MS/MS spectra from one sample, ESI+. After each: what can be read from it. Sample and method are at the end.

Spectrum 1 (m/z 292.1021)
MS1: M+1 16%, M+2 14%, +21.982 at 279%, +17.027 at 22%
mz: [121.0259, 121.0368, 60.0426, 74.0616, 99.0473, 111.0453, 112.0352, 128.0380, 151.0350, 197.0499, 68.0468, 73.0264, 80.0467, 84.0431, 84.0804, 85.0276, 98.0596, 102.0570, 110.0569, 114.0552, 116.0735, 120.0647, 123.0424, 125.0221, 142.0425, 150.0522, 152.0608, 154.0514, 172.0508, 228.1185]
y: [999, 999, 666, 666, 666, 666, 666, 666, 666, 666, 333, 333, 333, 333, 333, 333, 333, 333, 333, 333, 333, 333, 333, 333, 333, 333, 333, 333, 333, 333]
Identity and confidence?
[M+H-H2O]+ of C11H19NO9; a weak lead is N-acetylneuraminate, CC(=O)NC1C(O)CC(O)(C(=O)O)OC1C(O)C(O)CO or something close to it. Some main peaks are unassigned, so the spectrum may be mixed. Eluted at 7.5 min.

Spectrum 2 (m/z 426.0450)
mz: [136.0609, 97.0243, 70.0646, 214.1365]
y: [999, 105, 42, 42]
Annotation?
C11H17N5O9PS+; most likely C11H16N5O9PS as [M+H]+. No structure assigned. This scan alone may not settle the call. Eluted at 7.5 min.
Assigned peaks: 70.0646: C4H8N+
Chance of each structure for C11H16N5O9PS [M+H]+: 0.14 CS(=O)(=O)OP(=O)(O)OCC1OC(n2cnc3c(N)ncnc32)C(O)C1O (in silico) | 0.03 Nc1ncnc2c1ncn2C1OC(COP(=O)(O)CS(=O)(=O)O)C(O)C1O | 0.83 other

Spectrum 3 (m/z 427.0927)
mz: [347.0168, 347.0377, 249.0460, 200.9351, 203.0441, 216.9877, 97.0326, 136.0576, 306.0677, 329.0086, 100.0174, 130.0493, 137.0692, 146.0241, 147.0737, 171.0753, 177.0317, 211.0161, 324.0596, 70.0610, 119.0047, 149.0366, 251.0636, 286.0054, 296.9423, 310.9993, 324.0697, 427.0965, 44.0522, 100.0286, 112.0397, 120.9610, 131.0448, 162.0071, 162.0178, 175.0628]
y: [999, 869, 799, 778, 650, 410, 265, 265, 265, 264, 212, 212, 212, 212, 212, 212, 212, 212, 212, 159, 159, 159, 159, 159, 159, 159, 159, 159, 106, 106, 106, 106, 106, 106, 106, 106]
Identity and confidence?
By mass alone: 112.0397 C5H6NO2+. Formula: undetermined. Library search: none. The spectrum may be mixed. Eluted at 7.5 min.

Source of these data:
Species: Homo sapiens
MS platform: ABI Sciex 6600 TripleTOF
Genotype: circLARP2 knockout
Material: Cultured cells
Strain: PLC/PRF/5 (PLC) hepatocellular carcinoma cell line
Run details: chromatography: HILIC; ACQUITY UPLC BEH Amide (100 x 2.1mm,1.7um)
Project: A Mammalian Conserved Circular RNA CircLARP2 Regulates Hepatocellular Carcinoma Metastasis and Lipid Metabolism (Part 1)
